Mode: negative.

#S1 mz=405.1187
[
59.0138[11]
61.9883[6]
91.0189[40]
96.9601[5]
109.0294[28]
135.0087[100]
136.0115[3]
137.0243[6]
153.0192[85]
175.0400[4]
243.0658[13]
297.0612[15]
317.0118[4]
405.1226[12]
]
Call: Tentatively O=C(OCc1ccccc1)c1ccc(OC2OC(CO)C(O)C(O)C2O)cc1O or a related isomer (C20H22O9, [M-H]-). (p = 0.52). Collision energy 27.5.
Chance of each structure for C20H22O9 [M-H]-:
  O=C(OCc1ccccc1)c1c(O)cccc1OC1OC(CO)C(O)C(O)C1O, p=30%
  O=C(OCc1ccccc1)c1ccc(OC2OC(CO)C(O)C(O)C2O)cc1O, p=3%
  trichocarpin, O=C(OCc1ccccc1)c1cc(O)ccc1OC1OC(CO)C(O)C(O)C1O, p=3%
  not listed, p=64%
Annotated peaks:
  59.0138: C2H3O2-
  109.0294: C6H5O2-
  137.0243: C7H5O3-
  153.0192: C7H5O4-
  243.0658: C14H11O4-
  297.0612: C13H13O8-
  405.1226: precursor

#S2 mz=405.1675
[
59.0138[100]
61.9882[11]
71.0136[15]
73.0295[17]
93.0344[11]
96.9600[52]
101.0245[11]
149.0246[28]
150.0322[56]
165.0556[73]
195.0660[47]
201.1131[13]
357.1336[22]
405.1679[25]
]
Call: Low-mass fragments fit 101.0245 C4H5O3-, 73.0295 C3H5O2-, 71.0136 C3H3O2-, 59.0138 C2H3O2-. Tentative formulas, best first: C20H25N2O7-, score 0.25. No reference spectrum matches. Collision energy 27.5.

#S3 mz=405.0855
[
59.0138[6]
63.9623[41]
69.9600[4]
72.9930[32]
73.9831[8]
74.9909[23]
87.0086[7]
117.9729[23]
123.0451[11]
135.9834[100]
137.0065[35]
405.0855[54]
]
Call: Tentative formulas, best first: C16H21O10S-, score 0.88. If right, neutral C16H22O10S, [M-H]-. If C16H21O10S-: fragments: 137.0065 C7H5OS-, 123.0451 C7H7O2-, 87.0086 C3H3O3-, 74.9909 C2H3OS-, 72.9930 C2HO3-, 59.0138 C2H3O2-. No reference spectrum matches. Collision energy 27.5.

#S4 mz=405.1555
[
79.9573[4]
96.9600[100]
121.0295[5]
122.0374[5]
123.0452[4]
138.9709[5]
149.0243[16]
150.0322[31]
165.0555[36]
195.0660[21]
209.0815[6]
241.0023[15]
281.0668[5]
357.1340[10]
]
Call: C21H25O8-; most likely C21H26O8 as [M-H]-. No structure assigned. Collision energy 27.5.

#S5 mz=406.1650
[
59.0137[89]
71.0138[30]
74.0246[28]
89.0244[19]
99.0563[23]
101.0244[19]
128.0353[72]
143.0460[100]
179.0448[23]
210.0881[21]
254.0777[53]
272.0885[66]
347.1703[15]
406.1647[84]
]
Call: Tentatively CCCCCC(O)SCC(NC(=O)CCC(N)C(=O)O)C(=O)NCC(=O)O or a related isomer (C16H29N3O7S, [M-H]-). Class: Carboxylic acids and derivatives. (p = 0.52). Collision energy 27.5.
Annotated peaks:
  59.0137: C2H3O2-
  71.0138: C3H3O2-
  74.0246: C2H4NO2-
  89.0244: C3H5O3-
  99.0563: C4H7N2O-
  101.0244: C4H5O3-
  128.0353: C5H6NO3-
  143.0460: C5H7N2O3-
  210.0881: C9H12N3O3-
  254.0777: C10H12N3O5-
  272.0885: C10H14N3O6-
  347.1703: C14H25N3O7-•
  406.1647: precursor

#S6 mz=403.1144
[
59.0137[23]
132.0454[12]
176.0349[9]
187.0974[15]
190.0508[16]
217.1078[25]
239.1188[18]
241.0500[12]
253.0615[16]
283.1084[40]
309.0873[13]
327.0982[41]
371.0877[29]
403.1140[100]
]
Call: C19H19N2O8-; most likely C19H20N2O8 as [M-H]-. No structure assigned. (p = 0.89). Collision energy 27.5.
Annotated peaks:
  59.0137: C2H3O2-
  132.0454: C8H6NO-
  176.0349: C9H6NO3-
  190.0508: C10H8NO3-
  239.1188: C15H15N2O-
  241.0500: C14H9O4-
  253.0615: C14H9N2O3-
  283.1084: C16H15N2O3-
  309.0873: C17H13N2O4- (C2H6O4 lost)
  327.0982: C17H15N2O5- (C2H4O3 lost)
  371.0877: C18H15N2O7- (CH4O lost)
  403.1140: precursor

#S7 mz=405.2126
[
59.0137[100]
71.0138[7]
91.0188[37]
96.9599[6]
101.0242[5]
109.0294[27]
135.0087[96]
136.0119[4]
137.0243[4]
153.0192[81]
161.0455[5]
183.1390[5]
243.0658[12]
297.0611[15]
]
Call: Low-mass fragments fit 71.0138 C3H3O2-, 59.0137 C2H3O2-. No formula scored well. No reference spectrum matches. Collision energy 27.5.

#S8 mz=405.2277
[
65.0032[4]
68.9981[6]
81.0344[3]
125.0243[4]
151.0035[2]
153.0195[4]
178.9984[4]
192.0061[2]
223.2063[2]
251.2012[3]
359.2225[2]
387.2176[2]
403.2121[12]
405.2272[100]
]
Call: Composition C23H33O6-; not identified further. (p = 0.99). Collision energy 27.5.
Annotated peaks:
  65.0032: C4HO-
  68.9981: C3HO2-
  81.0344: C5H5O-
  125.0243: C6H5O3-
  153.0195: C7H5O4-
  223.2063: C15H27O-
  251.2012: C16H27O2-
  359.2225: C22H31O4- (CH2O2 lost)
  387.2176: C23H31O5- (H2O lost)
  405.2272: precursor

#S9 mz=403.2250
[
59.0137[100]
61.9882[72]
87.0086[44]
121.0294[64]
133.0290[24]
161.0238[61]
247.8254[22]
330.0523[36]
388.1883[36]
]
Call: Low-mass fragments fit 87.0086 C3H3O3-, 59.0137 C2H3O2-. No formula scored well. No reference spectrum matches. Collision energy 27.5.

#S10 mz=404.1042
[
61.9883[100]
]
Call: Tentative composition C12H22NO14-. (p = 0.52). Collision energy 27.5.

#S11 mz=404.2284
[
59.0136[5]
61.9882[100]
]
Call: Low-mass fragments fit 59.0136 C2H3O2-. Tentative formulas, best first: C19H34NO8-, score 0.77. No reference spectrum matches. Collision energy 27.5.

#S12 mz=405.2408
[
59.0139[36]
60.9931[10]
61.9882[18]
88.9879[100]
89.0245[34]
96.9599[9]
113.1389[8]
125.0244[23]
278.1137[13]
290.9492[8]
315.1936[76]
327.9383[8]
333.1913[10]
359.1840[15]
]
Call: Tentative formulas, best first: C20H38O6P-, score 0.77. If C20H38O6P-: fragment formulas: 315.1936 C13H32O6P-, 125.0244 C6H5O3-, 89.0245 C3H5O3-, 60.9931 CHO3-, 59.0139 C2H3O2-. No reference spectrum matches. Collision energy 27.5.

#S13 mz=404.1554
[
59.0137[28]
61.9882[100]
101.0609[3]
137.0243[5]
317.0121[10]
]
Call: Tentative composition C17H26NO10-. (p = 0.81). Collision energy 27.5.
Annotated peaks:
  59.0137: C2H3O2-
  137.0243: C7H5O3-

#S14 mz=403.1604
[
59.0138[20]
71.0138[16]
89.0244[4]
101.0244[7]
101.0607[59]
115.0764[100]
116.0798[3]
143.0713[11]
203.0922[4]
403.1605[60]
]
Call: Tentative composition C18H27O10-. (p = 0.86). Collision energy 27.5.
Annotated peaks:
  59.0138: C2H3O2-
  71.0138: C3H3O2-
  101.0244: C4H5O3-
  101.0607: C5H9O2-
  115.0764: C6H11O2-
  143.0713: C7H11O3-
  403.1605: precursor

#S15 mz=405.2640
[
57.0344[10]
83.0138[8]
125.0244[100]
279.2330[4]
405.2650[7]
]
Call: Tentatively 2,5,7-trihydroxy-2-pentadecyl-3H-chromen-4-one, CCCCCCCCCCCCCCCC1(O)CC(=O)c2c(O)cc(O)cc2O1 or a related isomer (C24H38O5, [M-H]-). (p = 0.55). Collision energy 27.5.
Chance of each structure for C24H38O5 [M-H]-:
  2,5,7-trihydroxy-2-pentadecyl-3H-chromen-4-one, CCCCCCCCCCCCCCCC1(O)CC(=O)c2c(O)cc(O)cc2O1, p=55%
  not listed, p=45%
Annotated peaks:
  57.0344: C3H5O-
  83.0138: C4H3O2-
  125.0244: C6H5O3-
  405.2650: precursor

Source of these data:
Study organism: Salix chienii
Instrument: Q Exactive
Project: Reference metabolome of Salix chienii, several tissues, redundant spectra removed
